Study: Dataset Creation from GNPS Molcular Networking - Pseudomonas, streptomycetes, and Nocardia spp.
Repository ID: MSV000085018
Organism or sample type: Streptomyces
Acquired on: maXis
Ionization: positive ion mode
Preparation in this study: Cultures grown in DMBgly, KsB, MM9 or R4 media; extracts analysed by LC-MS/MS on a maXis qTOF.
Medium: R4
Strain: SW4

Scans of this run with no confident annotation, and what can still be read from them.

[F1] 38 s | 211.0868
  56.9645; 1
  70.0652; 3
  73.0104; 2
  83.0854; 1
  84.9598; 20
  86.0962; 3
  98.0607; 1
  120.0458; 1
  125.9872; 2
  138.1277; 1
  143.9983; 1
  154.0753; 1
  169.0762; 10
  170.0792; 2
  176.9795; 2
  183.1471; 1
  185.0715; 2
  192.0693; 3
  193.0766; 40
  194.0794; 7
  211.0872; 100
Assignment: Likely calcium adduct ion: CaC7H18NO2Na+.

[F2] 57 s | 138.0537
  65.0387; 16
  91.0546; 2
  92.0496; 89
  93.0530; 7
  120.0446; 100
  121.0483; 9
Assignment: Mass differences fit H2O to 120.0446, CH2O2 to 92.0496. Fragments with one fitting formula: 92.0496 C6H6N+, 65.0387 C5H5+.

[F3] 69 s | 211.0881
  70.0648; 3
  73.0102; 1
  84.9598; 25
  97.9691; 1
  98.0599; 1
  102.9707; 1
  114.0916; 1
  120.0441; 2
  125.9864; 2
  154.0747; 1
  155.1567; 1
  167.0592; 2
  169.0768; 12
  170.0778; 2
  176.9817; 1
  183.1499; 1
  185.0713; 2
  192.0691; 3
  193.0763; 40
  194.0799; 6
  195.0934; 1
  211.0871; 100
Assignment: Likely formula C13H10N2O ([M+H]+, ion C13H11N2O+).
Annotated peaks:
  211.0871 precursor
  193.0763 C13H9N2+ loss of H2O
  185.0713 C11H9N2O+ loss of C2H2
  169.0768 C11H9N2+ loss of C2H2O

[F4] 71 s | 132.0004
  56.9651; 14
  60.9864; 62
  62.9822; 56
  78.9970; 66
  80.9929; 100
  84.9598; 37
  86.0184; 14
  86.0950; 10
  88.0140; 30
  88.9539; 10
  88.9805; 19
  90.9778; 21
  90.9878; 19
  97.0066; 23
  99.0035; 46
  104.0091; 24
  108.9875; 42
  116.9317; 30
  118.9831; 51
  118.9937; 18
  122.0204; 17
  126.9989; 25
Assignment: Unassigned.

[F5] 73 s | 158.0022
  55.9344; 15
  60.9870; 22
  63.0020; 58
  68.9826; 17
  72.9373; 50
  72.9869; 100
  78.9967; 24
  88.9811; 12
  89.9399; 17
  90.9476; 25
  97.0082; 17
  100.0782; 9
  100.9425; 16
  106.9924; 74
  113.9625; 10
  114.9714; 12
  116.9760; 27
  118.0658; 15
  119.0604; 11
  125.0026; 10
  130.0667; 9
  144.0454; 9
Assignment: Reads as inorganic or metal-containing ion.

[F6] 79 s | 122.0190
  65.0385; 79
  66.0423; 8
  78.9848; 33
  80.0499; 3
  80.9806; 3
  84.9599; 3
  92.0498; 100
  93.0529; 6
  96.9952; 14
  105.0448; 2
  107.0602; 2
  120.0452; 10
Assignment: No annotation.

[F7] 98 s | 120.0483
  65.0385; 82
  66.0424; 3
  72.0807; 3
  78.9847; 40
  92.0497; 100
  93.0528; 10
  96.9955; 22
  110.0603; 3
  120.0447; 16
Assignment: No annotation.

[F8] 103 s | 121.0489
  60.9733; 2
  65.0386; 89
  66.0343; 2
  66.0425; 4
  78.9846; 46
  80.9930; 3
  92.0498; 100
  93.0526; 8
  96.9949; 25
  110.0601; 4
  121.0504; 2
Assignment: No confident match or formula.

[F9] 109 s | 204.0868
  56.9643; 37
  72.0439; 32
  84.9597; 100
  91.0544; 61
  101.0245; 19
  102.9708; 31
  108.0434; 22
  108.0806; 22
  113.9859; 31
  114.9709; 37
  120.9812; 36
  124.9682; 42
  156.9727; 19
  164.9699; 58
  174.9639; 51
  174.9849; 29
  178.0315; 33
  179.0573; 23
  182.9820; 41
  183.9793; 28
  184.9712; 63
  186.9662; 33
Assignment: Mass differences fit C5H8O4 to 72.0439. Fragments with one fitting formula: 72.0439 C3H6NO+.

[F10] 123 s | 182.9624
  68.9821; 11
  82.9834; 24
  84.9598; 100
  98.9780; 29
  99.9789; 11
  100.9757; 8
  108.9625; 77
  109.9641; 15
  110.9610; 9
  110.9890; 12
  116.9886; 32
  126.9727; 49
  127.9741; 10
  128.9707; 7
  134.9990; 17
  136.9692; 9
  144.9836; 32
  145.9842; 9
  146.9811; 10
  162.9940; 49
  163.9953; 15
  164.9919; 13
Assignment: Reads as inorganic or metal-containing ion.

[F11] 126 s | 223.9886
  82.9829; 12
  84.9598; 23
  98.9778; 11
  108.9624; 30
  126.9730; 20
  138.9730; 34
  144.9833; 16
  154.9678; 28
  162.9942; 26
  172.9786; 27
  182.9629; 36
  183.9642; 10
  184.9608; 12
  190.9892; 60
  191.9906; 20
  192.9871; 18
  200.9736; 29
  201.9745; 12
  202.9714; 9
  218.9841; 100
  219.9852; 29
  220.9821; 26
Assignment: Reads as inorganic or metal-containing ion.

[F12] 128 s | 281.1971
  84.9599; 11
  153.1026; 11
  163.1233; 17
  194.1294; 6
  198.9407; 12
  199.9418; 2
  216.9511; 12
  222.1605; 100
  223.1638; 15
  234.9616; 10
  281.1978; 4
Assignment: Formula candidates: C14H25N4O2+ 0.11. Fragments with one fitting formula: 163.1233 C10H15N2+, 153.1026 C8H13N2O+.

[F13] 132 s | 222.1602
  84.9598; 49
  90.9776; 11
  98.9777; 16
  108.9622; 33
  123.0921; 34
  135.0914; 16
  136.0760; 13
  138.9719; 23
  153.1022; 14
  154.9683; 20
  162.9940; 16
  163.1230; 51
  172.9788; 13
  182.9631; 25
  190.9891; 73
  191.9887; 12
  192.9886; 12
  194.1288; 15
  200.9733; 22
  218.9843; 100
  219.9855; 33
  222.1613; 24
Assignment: Mass differences fit C2H4 to 194.1288. Fragments with one fitting formula: 163.1230 C10H15N2+, 153.1022 C8H13N2O+, 136.0760 C8H10NO+, 135.0914 C8H11N2+, 123.0921 C7H11N2+.

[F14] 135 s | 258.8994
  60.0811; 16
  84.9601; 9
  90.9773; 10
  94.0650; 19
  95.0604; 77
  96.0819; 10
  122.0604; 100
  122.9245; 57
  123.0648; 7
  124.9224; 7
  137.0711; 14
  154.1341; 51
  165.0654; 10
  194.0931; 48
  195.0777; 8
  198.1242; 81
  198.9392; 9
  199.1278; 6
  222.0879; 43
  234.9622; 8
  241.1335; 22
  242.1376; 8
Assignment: Not annotated.

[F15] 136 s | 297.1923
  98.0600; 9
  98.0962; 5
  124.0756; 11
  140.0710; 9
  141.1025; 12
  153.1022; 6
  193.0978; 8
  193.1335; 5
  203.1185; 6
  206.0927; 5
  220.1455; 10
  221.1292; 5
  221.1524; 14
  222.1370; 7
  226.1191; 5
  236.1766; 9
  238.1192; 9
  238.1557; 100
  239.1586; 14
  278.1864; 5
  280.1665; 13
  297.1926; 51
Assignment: Formula candidates: C14H25N4O3+ 0.90. Top candidate: [M+H]+ of C14H24N4O3. If C14H25N4O3+: assigned ions: 280.1665 C14H22N3O3+, 238.1557 C12H20N3O2+, 238.1192 C11H16N3O3+, 236.1766 C13H22N3O+, 226.1191 C10H16N3O3+, 221.1292 C12H17N2O2+, 220.1455 C12H18N3O+, 203.1185 C12H15N2O+, 193.1335 C11H17N2O+, 193.0978 C10H13N2O2+, 153.1022 C8H13N2O+, 141.1025 C7H13N2O+, 140.0710 C7H10NO2+, 124.0756 C7H10NO+, 98.0962 C6H12N+, 98.0600 C5H8NO+. Mass differences fit NH3 to 280.1665.

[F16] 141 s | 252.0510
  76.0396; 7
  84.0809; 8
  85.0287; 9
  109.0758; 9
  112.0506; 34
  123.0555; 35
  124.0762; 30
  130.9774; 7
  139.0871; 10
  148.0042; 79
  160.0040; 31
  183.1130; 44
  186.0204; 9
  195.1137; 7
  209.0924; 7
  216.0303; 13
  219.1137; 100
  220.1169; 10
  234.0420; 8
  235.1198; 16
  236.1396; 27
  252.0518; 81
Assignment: Likely formula C6H15NO6S ([M+Na]+, ion C6H15NNaO6S+). Some main peaks are unassigned, so the spectrum may be mixed.

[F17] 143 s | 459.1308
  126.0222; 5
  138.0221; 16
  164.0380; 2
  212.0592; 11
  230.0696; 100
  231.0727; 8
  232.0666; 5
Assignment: Tentative composition C12H31N2O12S2+. Class: Organic sulfonic acids and derivatives.
Annotated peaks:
  232.0666 C5H14NO9+
  230.0696 C6H16NO6S+
  212.0592 C6H14NO5S+
  138.0221 C3H8NO3S+
  126.0222 C2H8NO3S+

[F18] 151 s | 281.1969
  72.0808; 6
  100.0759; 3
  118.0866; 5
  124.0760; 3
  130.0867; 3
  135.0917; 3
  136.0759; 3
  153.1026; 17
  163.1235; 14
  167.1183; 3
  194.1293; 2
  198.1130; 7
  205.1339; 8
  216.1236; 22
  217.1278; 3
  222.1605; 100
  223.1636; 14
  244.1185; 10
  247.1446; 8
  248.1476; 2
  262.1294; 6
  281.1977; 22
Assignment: Tentative composition C14H25N4O2+.
Annotated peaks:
  281.1977 precursor
  222.1605 C12H20N3O+ loss of C2H5NO
  205.1339 C12H17N2O+ loss of C2H8N2O
  163.1235 C10H15N2+
  153.1026 C8H13N2O+
  118.0866 C5H12NO2+
  72.0808 C4H10N+

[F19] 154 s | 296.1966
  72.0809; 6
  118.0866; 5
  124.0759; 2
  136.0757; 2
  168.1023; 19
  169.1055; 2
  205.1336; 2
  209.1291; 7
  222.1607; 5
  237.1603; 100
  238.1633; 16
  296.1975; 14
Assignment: Formula candidates: C15H26N3O3+ 0.59. If C15H26N3O3+: main product ions: 237.1603 C13H21N2O2+, 222.1607 C12H20N3O+, 209.1291 C11H17N2O2+, 168.1023 C9H14NO2+, 118.0866 C5H12NO2+, 72.0809 C4H10N+.

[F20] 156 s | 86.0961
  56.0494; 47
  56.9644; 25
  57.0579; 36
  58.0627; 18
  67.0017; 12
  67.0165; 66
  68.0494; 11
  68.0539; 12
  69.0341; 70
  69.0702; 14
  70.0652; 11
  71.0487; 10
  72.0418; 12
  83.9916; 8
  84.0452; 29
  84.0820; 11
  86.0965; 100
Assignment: Tentative composition C5H12N+. The call may need more than this one scan.

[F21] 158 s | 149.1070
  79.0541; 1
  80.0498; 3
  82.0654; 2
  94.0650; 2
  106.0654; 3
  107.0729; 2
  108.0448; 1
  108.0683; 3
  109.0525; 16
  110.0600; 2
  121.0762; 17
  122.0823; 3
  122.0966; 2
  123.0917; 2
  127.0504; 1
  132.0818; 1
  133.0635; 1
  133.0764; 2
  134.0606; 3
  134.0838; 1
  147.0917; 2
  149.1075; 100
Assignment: Likely formula C9H12N2 ([M+H]+, ion C9H13N2+).
Annotated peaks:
  149.1075 precursor
  133.0764 C8H9N2+ loss of CH4
  132.0818 C9H10N+ loss of NH3
  123.0917 C7H11N2+ loss of C2H2
  122.0966 C8H12N+ loss of HCN
  121.0762 C7H9N2+ loss of C2H4
  108.0683 C6H8N2+•
  107.0729 C7H9N+•
  106.0654 C7H8N+ loss of C2H5N
  94.0650 C6H8N+ loss of C3H5N
  82.0654 C5H8N+ loss of C4H5N
  80.0498 C5H6N+ loss of C4H7N
  79.0541 C6H7+ loss of C3H6N2

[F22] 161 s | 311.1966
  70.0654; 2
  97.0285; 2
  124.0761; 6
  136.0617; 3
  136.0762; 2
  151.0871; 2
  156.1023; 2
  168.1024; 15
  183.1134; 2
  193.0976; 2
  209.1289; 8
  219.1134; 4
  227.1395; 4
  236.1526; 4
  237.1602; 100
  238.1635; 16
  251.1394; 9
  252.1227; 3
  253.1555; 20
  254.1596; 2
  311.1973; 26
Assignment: Likely formula C16H26N2O4 ([M+H]+, ion C16H27N2O4+).
Annotated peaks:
  311.1973 precursor
  253.1555 C13H21N2O3+ loss of C3H6O
  251.1394 C13H19N2O3+ loss of C3H8O
  237.1602 C13H21N2O2+ loss of C3H6O2
  209.1289 C11H17N2O2+
  168.1024 C9H14NO2+
  124.0761 C7H10NO+
